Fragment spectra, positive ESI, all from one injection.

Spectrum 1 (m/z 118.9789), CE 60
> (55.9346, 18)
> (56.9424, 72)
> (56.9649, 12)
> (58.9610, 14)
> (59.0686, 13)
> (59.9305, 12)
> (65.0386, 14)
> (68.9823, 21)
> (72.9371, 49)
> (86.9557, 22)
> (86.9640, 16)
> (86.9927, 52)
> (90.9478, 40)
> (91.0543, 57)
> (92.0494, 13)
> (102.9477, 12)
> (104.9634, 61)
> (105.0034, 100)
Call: Mass differences fit C2H4 to 90.9478, C2H6O to 72.9371. It comes off at 7.5 min.

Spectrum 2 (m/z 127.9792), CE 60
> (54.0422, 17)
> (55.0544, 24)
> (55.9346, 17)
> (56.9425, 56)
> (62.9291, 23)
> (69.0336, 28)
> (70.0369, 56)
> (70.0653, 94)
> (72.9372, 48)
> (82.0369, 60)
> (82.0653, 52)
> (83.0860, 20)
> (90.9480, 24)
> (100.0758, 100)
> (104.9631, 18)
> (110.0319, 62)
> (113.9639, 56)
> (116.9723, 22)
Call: Not annotated. It comes off at 7.4 min.

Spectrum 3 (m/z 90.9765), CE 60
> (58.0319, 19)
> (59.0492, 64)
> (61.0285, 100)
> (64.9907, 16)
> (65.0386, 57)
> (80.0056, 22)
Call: Not annotated. It comes off at 7.5 min.

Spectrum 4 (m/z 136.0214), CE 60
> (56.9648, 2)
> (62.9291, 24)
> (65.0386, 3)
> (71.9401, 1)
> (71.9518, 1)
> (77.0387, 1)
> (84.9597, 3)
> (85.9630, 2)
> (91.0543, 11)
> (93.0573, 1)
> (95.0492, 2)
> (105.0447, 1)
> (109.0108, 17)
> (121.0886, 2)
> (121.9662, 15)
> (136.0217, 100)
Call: Best ion formula, uncertain: C7H6NS+. The spectrum may be mixed. It comes off at 7.5 min.

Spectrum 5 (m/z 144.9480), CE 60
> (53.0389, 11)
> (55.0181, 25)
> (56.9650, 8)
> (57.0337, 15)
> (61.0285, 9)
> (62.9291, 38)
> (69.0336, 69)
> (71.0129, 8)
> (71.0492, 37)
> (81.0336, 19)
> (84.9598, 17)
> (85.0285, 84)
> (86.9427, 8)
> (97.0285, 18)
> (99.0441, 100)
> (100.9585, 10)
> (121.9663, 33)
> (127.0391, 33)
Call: Reads as inorganic or metal-containing ion. A better scan would help confirm this. The spectrum may be mixed. It comes off at 7.5 min.

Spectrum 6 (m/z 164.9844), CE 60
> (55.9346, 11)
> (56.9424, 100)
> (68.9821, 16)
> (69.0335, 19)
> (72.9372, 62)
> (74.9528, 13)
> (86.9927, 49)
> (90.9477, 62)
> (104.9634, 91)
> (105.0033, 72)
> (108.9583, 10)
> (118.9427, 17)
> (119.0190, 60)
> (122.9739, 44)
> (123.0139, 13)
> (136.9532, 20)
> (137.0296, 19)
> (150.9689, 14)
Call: Reads as inorganic or metal-containing ion. It comes off at 7.5 min.

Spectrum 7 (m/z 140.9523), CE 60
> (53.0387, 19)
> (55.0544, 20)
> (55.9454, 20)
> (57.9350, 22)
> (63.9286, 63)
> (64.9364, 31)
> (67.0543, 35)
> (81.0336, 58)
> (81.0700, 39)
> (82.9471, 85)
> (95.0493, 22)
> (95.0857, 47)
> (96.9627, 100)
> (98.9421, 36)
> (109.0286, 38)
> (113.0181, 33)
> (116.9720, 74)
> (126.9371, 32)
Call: Mass differences fit C2H2O to 98.9421, CO2 to 96.9627. It comes off at 7.5 min.

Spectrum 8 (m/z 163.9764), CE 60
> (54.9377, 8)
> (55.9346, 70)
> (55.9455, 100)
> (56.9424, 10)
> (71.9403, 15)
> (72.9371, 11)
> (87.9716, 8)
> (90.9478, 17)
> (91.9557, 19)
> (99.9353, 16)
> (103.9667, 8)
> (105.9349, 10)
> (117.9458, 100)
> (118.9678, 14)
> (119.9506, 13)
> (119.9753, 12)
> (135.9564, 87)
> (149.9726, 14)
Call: Reads as inorganic or metal-containing ion. The spectrum may be mixed. It comes off at 7.4 min.

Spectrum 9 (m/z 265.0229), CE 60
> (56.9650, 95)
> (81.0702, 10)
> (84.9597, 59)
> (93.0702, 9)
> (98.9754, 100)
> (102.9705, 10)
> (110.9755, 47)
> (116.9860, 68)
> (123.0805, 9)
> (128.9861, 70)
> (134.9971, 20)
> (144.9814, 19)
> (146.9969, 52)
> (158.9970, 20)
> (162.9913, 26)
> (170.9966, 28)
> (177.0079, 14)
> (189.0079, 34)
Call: Reads as calcium adduct ion (CaC7H13O8+). The spectrum may be mixed. It comes off at 7.4 min.

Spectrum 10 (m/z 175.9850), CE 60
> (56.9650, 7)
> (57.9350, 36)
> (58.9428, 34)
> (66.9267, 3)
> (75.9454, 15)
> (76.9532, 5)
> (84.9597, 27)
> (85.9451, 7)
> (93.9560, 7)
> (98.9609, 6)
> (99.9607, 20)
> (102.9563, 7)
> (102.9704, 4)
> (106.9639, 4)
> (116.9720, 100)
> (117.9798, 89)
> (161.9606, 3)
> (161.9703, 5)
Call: Reads as inorganic or metal-containing ion. It comes off at 7.4 min.

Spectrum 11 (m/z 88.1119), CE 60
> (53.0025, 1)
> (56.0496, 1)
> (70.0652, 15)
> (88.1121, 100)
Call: Ion formula C5H14N+; adduct and structure open. It comes off at 7.5 min.

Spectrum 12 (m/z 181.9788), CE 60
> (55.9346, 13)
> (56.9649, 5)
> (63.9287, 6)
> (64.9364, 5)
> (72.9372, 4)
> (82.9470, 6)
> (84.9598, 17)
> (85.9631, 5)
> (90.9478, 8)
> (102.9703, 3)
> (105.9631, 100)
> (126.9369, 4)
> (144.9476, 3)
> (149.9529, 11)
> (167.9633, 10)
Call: Reads as inorganic or metal-containing ion. It comes off at 7.5 min.

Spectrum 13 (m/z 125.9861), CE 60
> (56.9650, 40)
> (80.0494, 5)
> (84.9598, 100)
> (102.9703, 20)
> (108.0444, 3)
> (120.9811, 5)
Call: Reads as calcium adduct ion (CaC3H4NO2+). It comes off at 7.5 min.

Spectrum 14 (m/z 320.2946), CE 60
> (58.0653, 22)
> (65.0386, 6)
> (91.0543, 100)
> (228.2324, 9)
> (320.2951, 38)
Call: Ion C21H38NO+, likely [M]+ of C21H38NO; structure open. Likely class: Benzene and substituted derivatives. It comes off at 7.5 min.
Candidates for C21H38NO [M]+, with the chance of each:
benzyl-(2-hydroxydodecyl)-dimethylazanium, CCCCCCCCCCC(O)C[N+](C)(C)Cc1ccccc1 (30%)
benzyl-(11-hydroxydodecyl)-dimethylazanium, CC(O)CCCCCCCCCC[N+](C)(C)Cc1ccccc1 (11%)
benzyl-(12-hydroxydodecyl)-dimethylazanium, C[N+](C)(CCCCCCCCCCCCO)Cc1ccccc1 (4%)
benzyl-(7-hydroxydodecyl)-dimethylazanium, CCCCCC(O)CCCCCC[N+](C)(C)Cc1ccccc1 (4%)
not listed (51%)
Annotated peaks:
320.2951 = C21H38NO+ precursor
228.2324 = C14H30NO+ loss of C7H8
91.0543 = C7H7+
65.0386 = C5H5+
58.0653 = C3H8N+

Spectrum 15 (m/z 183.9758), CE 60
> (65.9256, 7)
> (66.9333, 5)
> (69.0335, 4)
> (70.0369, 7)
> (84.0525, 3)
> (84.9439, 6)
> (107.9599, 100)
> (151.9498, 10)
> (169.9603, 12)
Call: Reads as inorganic or metal-containing ion. It comes off at 7.5 min.

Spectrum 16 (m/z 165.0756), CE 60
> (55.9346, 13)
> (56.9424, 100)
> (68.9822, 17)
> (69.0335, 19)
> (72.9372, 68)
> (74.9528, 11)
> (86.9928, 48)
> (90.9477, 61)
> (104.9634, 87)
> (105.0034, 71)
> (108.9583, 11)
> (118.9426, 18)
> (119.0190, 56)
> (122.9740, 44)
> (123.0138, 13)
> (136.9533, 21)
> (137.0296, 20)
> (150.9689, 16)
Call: Ion C6H13O5+, likely [M+H]+ of C6H12O5; structure open. Some main peaks are unassigned, so the spectrum may be mixed. The spectrum may be mixed. It comes off at 7.5 min.

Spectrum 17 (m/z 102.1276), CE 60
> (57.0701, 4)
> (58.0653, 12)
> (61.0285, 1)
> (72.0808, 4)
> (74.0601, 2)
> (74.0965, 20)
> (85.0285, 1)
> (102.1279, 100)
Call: [M+H]+ of C6H15N; best candidate, uncertain: Triethylamine, CCN(CC)CC. Likely class: Organonitrogen compounds. It comes off at 7.4 min.
Candidates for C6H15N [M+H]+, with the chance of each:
Triethylamine, CCN(CC)CC (62%)
not listed (38%)
Annotated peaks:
102.1279 = C6H16N+ precursor
74.0965 = C4H12N+ loss of C2H4
72.0808 = C4H10N+ loss of C2H6
58.0653 = C3H8N+ loss of C3H8
57.0701 = C4H9+ loss of C2H7N

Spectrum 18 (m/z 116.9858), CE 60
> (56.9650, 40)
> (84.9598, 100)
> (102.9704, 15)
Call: Reads as inorganic or metal-containing ion. It comes off at 7.4 min.

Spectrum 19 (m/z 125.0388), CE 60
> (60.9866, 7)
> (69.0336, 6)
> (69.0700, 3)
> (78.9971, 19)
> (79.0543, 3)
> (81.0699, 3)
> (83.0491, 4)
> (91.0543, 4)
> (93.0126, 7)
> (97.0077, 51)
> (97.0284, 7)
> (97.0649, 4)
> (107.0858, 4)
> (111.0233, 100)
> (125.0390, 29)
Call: Reads as aluminium adduct ion (AlC2H10O4+). It comes off at 7.4 min.

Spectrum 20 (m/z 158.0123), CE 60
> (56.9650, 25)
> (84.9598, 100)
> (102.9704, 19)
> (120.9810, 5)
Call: Reads as inorganic or metal-containing ion. It comes off at 7.5 min.

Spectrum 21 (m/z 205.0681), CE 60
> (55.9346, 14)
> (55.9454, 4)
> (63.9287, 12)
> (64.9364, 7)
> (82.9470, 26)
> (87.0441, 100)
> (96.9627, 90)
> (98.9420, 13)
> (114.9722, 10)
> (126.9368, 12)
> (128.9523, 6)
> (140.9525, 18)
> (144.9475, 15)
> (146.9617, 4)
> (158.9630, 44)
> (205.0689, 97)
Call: Ion formula C6H14NaO6+; adduct and structure open. Another ion of the same compound would help confirm this. Some main peaks are unassigned, so the spectrum may be mixed. It comes off at 7.4 min.

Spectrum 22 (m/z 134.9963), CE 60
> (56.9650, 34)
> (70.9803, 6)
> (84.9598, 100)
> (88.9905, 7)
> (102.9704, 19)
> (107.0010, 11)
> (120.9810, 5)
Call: Reads as calcium adduct ion (CaC2H7O4+). It comes off at 7.4 min.

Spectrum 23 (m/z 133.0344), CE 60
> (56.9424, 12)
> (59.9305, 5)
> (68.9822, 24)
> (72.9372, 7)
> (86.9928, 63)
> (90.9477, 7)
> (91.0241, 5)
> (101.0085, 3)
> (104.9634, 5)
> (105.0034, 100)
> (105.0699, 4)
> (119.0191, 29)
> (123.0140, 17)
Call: Reads as magnesium adduct ion (MgC3H9O4+). It comes off at 7.5 min.

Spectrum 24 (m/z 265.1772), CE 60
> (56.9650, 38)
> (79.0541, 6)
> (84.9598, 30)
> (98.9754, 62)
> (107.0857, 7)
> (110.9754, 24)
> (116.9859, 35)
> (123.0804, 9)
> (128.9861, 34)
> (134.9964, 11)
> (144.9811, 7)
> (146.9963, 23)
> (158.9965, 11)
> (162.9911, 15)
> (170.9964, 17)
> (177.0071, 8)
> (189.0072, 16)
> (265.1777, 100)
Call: Unassigned. The spectrum may be mixed. It comes off at 7.4 min.

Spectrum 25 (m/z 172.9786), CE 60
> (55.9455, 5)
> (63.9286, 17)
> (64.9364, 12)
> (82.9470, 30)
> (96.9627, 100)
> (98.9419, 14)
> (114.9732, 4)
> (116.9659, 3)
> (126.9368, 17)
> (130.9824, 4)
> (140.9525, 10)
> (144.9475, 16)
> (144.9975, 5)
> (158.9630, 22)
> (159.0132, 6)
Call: Reads as inorganic or metal-containing ion. It comes off at 7.5 min.

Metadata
Organism: Cormus domestica
Mass spectrometer: Thermo Q Exactive Orbitrap
Material: fruit
Extract: ethanol:water 4:1
Time: T3 (ripening stage 3)
Method: positive mode, data-dependent top5 MS2
Run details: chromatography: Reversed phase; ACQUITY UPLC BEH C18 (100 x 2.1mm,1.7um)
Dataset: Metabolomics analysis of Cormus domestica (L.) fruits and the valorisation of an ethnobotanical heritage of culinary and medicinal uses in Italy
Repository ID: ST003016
